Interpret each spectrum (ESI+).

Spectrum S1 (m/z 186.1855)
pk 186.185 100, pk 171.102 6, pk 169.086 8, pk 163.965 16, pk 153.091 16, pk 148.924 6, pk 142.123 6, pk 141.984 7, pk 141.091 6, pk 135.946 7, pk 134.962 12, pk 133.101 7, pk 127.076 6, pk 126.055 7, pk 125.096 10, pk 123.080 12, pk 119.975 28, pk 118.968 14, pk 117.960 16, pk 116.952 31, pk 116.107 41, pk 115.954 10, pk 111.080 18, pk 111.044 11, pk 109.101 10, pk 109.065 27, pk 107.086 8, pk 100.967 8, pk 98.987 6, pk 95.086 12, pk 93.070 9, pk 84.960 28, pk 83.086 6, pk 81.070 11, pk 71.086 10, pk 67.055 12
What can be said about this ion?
Likely formula C11H23NO ([M+H]+, ion C11H24NO+). Some main peaks are unassigned, so the spectrum may be mixed. Retention time: 4.5 min.

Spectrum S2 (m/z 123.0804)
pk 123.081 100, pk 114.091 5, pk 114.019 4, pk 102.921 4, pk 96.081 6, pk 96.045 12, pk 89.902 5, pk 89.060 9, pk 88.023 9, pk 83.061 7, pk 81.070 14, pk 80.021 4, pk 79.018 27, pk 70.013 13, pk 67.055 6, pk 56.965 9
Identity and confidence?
Likely formula C8H10O ([M+H]+, ion C8H11O+). Retention time: 4.7 min.

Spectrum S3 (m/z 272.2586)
pk 255.196 48, pk 255.122 22, pk 254.248 58 (C16H32NO+ loss of H2O), pk 238.189 34, pk 237.185 100, pk 221.190 33, pk 179.107 29, pk 163.111 24, pk 153.091 31, pk 151.148 25, pk 137.133 32 (C10H17+ loss of C6H17NO2), pk 135.117 39 (C10H15+ loss of C6H19NO2), pk 127.112 27 (C8H15O+ loss of C8H19NO), pk 127.075 26 (C7H11O2+ loss of C9H23N), pk 123.117 79 (C9H15+ loss of C7H19NO2), pk 123.080 34 (C8H11O+ loss of C8H23NO), pk 121.101 46 (C9H13+ loss of C7H21NO2), pk 119.086 28 (C9H11+ loss of C7H23NO2), pk 113.060 26 (C6H9O2+ loss of C10H25N), pk 112.887 23, pk 111.081 31 (C7H11O+ loss of C9H23NO), pk 109.101 89 (C8H13+ loss of C8H21NO2), pk 109.065 24 (C7H9O+ loss of C9H25NO), pk 107.086 27 (C8H11+ loss of C8H23NO2), pk 97.101 37 (C7H13+ loss of C9H21NO2), pk 97.065 36 (C6H9O+ loss of C10H25NO), pk 95.086 66 (C7H11+ loss of C9H23NO2), pk 90.977 77, pk 85.065 38 (C5H9O+ loss of C11H25NO), pk 83.086 45 (C6H11+ loss of C10H23NO2), pk 81.070 28 (C6H9+ loss of C10H25NO2), pk 71.049 19 (C4H7O+), pk 69.070 33 (C5H9+), pk 57.070 65 (C4H9+), pk 55.055 40 (C4H7+)
Best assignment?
Composition C16H34NO2+; not identified further. Retention time: 4.6 min.

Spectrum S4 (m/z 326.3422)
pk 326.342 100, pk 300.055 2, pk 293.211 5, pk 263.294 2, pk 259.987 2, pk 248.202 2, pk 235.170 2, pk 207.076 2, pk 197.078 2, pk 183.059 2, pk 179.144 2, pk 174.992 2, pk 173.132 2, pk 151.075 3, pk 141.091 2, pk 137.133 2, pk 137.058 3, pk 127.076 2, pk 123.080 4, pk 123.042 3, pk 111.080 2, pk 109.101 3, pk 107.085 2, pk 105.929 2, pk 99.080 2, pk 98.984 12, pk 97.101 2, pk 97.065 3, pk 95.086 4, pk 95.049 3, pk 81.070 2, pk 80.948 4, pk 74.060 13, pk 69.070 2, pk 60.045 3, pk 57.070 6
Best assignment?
Best ion formula, uncertain: C21H44NO+. The call may need more than this one scan. Retention time: 4.7 min.

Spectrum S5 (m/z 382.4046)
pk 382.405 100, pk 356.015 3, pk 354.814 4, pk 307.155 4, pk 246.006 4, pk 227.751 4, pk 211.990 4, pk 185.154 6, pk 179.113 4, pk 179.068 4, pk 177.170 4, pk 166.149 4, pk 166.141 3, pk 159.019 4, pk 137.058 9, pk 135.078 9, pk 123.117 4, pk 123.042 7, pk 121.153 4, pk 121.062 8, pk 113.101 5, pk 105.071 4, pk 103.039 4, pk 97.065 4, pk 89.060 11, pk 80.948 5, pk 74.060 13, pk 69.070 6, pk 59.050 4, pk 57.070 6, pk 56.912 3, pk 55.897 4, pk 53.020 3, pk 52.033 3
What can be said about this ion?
Best ion formula, uncertain: C25H52NO+. The call may need more than this one scan. Retention time: 4.7 min.

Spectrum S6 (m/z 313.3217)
pk 313.321 90 (C19H41N2O+ (precursor)), pk 302.715 2, pk 285.890 3, pk 279.232 6, pk 279.123 2, pk 277.216 4, pk 269.267 19, pk 268.264 100 (C17H34NO+ loss of C2H7N), pk 216.254 3, pk 172.880 2, pk 161.133 3, pk 157.869 2, pk 152.151 3, pk 149.060 2, pk 146.177 2, pk 139.111 2, pk 136.092 2, pk 123.117 5 (C9H15+ loss of C10H26N2O), pk 123.102 2, pk 123.080 7 (C8H11O+ loss of C11H30N2), pk 121.101 4, pk 109.101 9 (C8H13+), pk 107.086 4, pk 95.086 7 (C7H11+), pk 90.977 3, pk 86.044 2, pk 81.070 6 (C6H9+), pk 71.086 3, pk 64.978 3, pk 58.066 2, pk 52.896 2
Best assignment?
Likely N-[3-(dimethylamino)propyl]tetradecanamide, CCCCCCCCCCCCCC(=O)NCCCN(C)C or a close isomer (C19H40N2O, [M+H]+). Likely class: Fatty Acyls. Retention time: 4.6 min.
Chance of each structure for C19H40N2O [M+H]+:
N-[3-(dimethylamino)propyl]tetradecanamide, CCCCCCCCCCCCCC(=O)NCCCN(C)C: 0.76
none of these: 0.24

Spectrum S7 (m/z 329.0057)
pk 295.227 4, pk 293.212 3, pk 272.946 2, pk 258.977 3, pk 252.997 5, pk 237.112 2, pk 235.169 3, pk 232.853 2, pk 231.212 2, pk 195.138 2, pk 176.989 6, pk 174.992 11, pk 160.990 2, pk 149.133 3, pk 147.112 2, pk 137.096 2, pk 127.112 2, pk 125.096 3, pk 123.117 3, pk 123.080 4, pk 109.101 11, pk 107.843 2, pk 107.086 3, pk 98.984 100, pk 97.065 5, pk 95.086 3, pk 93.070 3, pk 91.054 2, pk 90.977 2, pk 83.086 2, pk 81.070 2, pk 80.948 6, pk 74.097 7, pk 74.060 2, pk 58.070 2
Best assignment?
Small ions: 109.101 C8H13+, 97.065 C6H9O+, 74.097 C4H12N+. No formula scored well. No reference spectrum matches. Retention time: 4.4 min.

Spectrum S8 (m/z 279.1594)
pk 263.222 13, pk 259.140 4, pk 238.264 4, pk 219.057 5, pk 151.097 22 (C6H15O4+ loss of C10H8), pk 150.027 13, pk 149.024 100 (C8H5O3+ loss of C8H18O), pk 133.086 9, pk 119.077 4, pk 115.076 4 (C6H11O2+ loss of C10H12O2), pk 109.102 6 (C8H13+ loss of C8H10O4), pk 104.057 3, pk 103.994 3, pk 101.060 8 (C5H9O2+ loss of C11H14O2), pk 95.129 4, pk 95.086 5 (C7H11+ loss of C9H12O4), pk 93.070 4 (C7H9+ loss of C9H14O4), pk 90.977 9, pk 89.060 32, pk 85.065 4 (C5H9O+ loss of C11H14O3), pk 82.945 13, pk 81.070 4, pk 80.948 47, pk 71.086 12 (C5H11+), pk 57.070 27 (C4H9+), pk 55.018 3
What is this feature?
Likely formula C16H22O4 ([M+H]+, ion C16H23O4+). Likely class: Benzene and substituted derivatives. Retention time: 4.5 min.
Chance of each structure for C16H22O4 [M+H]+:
Dibutyl phthalate, CCCCOC(=O)c1ccccc1C(=O)OCCCC: 0.13
Diisobutyl phthalate, CC(C)COC(=O)c1ccccc1C(=O)OCC(C)C: 0.05
O=C1CCC2(CC1)OOC1(O2)C2CC3CC(C2)CC1C3: 0.04
MEHP, CCCCC(CC)COC(=O)c1ccccc1C(=O)O: 0.03
none of these: 0.75

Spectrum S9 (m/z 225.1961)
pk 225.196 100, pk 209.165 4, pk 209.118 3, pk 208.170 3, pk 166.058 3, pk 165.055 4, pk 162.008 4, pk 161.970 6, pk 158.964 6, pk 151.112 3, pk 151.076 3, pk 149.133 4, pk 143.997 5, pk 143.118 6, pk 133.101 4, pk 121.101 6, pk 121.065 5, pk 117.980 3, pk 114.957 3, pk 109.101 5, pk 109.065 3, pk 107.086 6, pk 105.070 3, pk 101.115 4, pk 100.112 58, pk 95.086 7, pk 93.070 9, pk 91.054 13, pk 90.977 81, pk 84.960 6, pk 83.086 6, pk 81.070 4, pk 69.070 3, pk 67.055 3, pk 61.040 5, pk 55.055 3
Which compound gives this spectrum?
Best ion formula, uncertain: C13H25N2O+. The call may need more than this one scan. Retention time: 4.1 min.

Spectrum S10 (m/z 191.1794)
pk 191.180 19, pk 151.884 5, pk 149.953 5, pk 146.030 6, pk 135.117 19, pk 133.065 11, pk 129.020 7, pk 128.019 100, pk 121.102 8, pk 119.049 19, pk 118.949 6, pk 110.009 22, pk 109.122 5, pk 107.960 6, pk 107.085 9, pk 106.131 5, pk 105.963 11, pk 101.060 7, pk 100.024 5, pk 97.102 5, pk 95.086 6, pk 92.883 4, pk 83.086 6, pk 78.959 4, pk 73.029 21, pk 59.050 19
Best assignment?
Composition C14H23+; not identified further. A better scan would help confirm this. Some main peaks are unassigned, so the spectrum may be mixed. Retention time: 4.7 min.

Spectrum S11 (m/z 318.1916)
pk 292.202 5, pk 153.194 4, pk 125.096 4 (C8H13O+ loss of C7H15NO5), pk 123.080 8 (C8H11O+ loss of C7H17NO5), pk 116.909 4, pk 114.958 4, pk 114.063 5, pk 113.060 100 (C6H9O2+), pk 109.101 6 (C8H13+), pk 108.982 4, pk 107.086 4 (C8H11+), pk 101.060 7 (C5H9O2+), pk 97.101 5 (C7H13+), pk 97.065 7 (C6H9O+), pk 91.890 4, pk 83.086 6 (C6H11+), pk 81.070 7 (C6H9+), pk 80.948 11, pk 55.018 10 (C3H3O+)
What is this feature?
Likely formula C15H24O6 ([M+NH4]+, ion C15H28NO6+). Retention time: 4.4 min.
Chance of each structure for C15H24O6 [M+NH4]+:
2-[2-(2-prop-2-enoyloxypropoxy)propoxy]propyl prop-2-enoate, C=CC(=O)OCC(C)OCC(C)OCC(C)OC(=O)C=C: 0.22
C=CC(=O)OCC(C)OCC(C)OC(C)COC(=O)C=C: 0.17
C=CC(=O)OC(C)COCC(C)OCC(C)OC(=O)C=C: 0.10
3-[3-(3-prop-2-enoyloxypropoxy)propoxy]propyl prop-2-enoate, C=CC(=O)OCCCOCCCOCCCOC(=O)C=C: 0.04
none of these: 0.47

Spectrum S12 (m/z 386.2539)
pk 322.031 7, pk 313.165 16 (C16H25O6+ loss of C4H11N), pk 264.794 8, pk 263.165 17, pk 208.105 13, pk 207.102 100 (C12H15O3+ loss of C8H21NO3), pk 177.128 51 (C12H17O+), pk 169.086 7 (C9H13O3+), pk 167.070 8 (C9H11O3+), pk 163.076 17 (C10H11O2+), pk 123.081 12 (C8H11O+), pk 121.065 38 (C8H9O+), pk 111.959 8, pk 109.065 9 (C7H9O+), pk 99.081 8 (C6H11O+), pk 99.044 11 (C5H7O2+), pk 97.065 9 (C6H9O+), pk 89.060 10 (C4H9O2+), pk 88.899 7, pk 87.044 47 (C4H7O2+), pk 62.922 5, pk 57.939 6, pk 57.070 6 (C4H9+), pk 55.032 5
What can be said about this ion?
[M+NH4]+ of C20H32O6, probably Cc1cc(CCC(=O)OCCOCCOCCO)cc(C(C)(C)C)c1O. Likely class: Benzene and substituted derivatives. Retention time: 4.2 min.
Chance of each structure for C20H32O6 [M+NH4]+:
Cc1cc(CCC(=O)OCCOCCOCCO)cc(C(C)(C)C)c1O: 0.77
none of these: 0.23

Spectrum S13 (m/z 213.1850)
pk 213.185 23 (C13H25O2+ (precursor)), pk 197.117 29, pk 197.081 28, pk 195.101 22, pk 179.107 36, pk 177.164 59 (C13H21+ loss of 2 H2O), pk 173.117 23, pk 155.107 26 (C9H15O2+ loss of C4H10), pk 153.091 35, pk 137.133 65 (C10H17+ loss of C3H8O2), pk 137.096 38, pk 135.117 56 (C10H15+ loss of C3H10O2), pk 135.081 24, pk 123.117 84 (C9H15+ loss of C4H10O2), pk 123.081 33, pk 121.101 74, pk 109.101 96 (C8H13+ loss of C5H12O2), pk 107.086 86 (C8H11+ loss of C5H14O2), pk 99.044 22 (C5H7O2+ loss of C8H18), pk 97.101 48 (C7H13+ loss of C6H12O2), pk 97.065 37 (C6H9O+ loss of C7H16O), pk 95.086 100 (C7H11+ loss of C6H14O2), pk 95.049 25 (C6H7O+ loss of C7H18O), pk 93.070 28 (C7H9+ loss of C6H16O2), pk 88.076 38, pk 85.065 25 (C5H9O+ loss of C8H16O), pk 84.960 33, pk 83.086 51 (C6H11+ loss of C7H14O2), pk 82.945 33, pk 81.070 61 (C6H9+ loss of C7H16O2), pk 73.040 50, pk 71.086 30 (C5H11+ loss of C8H14O2), pk 69.070 66 (C5H9+ loss of C8H16O2), pk 67.055 25 (C5H7+ loss of C8H18O2), pk 57.070 48 (C4H9+ loss of C9H16O2), pk 55.055 26 (C4H7+ loss of C9H18O2)
Best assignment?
Likely formula C13H24O2 ([M+H]+, ion C13H25O2+). Retention time: 4.3 min.
Chance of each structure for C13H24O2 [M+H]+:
delta-Tridecalactone, CCCCCCCCC1CCCC(=O)O1: 0.15
none of these: 0.85

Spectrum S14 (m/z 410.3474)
pk 305.340 5, pk 224.886 5, pk 196.126 10, pk 195.123 100 (C8H19O5+), pk 187.216 5, pk 177.112 8, pk 139.039 4, pk 134.824 5, pk 133.826 5, pk 133.086 40, pk 104.930 4, pk 99.044 5 (C5H7O2+), pk 97.101 5 (C7H13+), pk 97.065 9 (C6H9O+), pk 95.086 4 (C7H11+), pk 89.060 69, pk 80.948 17, pk 69.070 5 (C5H9+), pk 58.033 4, pk 57.070 6 (C4H9+)
Best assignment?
Likely formula C21H44O6 ([M+NH4]+, ion C21H48NO6+). Retention time: 4.4 min.

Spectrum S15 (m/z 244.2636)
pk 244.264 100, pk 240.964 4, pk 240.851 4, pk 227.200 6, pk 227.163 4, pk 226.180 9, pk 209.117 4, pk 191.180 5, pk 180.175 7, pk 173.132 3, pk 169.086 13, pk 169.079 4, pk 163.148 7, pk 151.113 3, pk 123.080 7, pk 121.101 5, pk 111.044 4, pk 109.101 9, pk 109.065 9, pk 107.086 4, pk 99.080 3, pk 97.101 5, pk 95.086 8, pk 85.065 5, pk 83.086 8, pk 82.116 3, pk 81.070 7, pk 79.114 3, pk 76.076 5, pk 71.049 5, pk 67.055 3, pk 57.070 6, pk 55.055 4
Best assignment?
Composition C15H34NO+; not identified further. A better scan would help confirm this. Retention time: 4.2 min.

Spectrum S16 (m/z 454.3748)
pk 441.989 5, pk 424.072 5, pk 411.261 5, pk 377.171 5, pk 361.903 5, pk 327.202 8, pk 315.208 4, pk 256.720 5, pk 240.152 8, pk 239.149 67 (C10H23O6+), pk 200.064 4, pk 197.908 4, pk 195.123 9 (C8H19O5+), pk 177.112 10 (C8H17O4+), pk 165.128 5 (C11H17O+), pk 151.097 7 (C6H15O4+), pk 133.086 66 (C6H13O3+), pk 125.841 5, pk 122.044 5, pk 111.117 8 (C8H15+), pk 110.880 4, pk 109.101 5 (C8H13+), pk 105.070 9 (C8H9+), pk 98.864 5, pk 90.063 5, pk 89.060 100 (C4H9O2+), pk 71.086 8 (C5H11+), pk 65.058 4, pk 57.070 5 (C4H9+)
Annotation?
[M+NH4]+ of C23H48O7; a weak lead is CCCCCCCCCCCOCCOCCOCCOCCOCCOCCO or something close to it. Retention time: 4.5 min.

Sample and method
Mass spectrometer: Q Exactive
Run details: method: no injection blank; run type: blank
Accession: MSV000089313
